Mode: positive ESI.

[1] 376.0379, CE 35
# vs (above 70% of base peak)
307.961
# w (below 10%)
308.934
Ion formula probably C15H17Cl3N3O2+. A better scan would help confirm this. Much of the strong signal is not assigned to this ion. tR 32.1 min.

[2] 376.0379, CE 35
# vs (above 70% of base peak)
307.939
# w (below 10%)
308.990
Ion formula C15H17Cl3N3O2+; adduct and structure open. A better scan would help confirm this. Much of the strong signal is not assigned to this ion. tR 32.2 min.

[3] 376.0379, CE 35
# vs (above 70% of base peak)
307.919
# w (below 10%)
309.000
Ion formula C15H17Cl3N3O2+; adduct and structure open. A better scan would help confirm this. Much of the strong signal is not assigned to this ion. tR 32.2 min.

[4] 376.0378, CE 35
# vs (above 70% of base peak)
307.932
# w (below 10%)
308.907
Ion formula C15H17Cl3N3O2+; adduct and structure open. A better scan would help confirm this. Much of the strong signal is not assigned to this ion. tR 32.1 min.

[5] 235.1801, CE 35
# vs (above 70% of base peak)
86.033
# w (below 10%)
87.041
Ion formula probably C14H23N2O+. Much of the strong signal is not assigned to this ion. tR 32.3 min.

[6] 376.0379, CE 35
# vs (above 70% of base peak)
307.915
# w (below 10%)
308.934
Ion formula C15H17Cl3N3O2+; adduct and structure open. A better scan would help confirm this. Much of the strong signal is not assigned to this ion. tR 32.2 min.

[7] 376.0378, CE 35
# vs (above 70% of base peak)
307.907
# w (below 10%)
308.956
Ion formula C15H17Cl3N3O2+; adduct and structure open. A better scan would help confirm this. Much of the strong signal is not assigned to this ion. tR 32.2 min.

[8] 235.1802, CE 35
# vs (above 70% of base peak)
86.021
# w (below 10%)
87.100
Ion formula probably C14H23N2O+. Much of the strong signal is not assigned to this ion. tR 32.2 min.

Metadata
Organism listed for the study: Cucurbita maxima
Acquired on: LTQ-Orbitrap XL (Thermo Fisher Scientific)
Sample metadata: tissue: fruit; treatment: boiled; isolate: KDRI2022_SE67_CM0001; organism: Cucurbita maxima
Project: LC-MS analysis of boiled squash
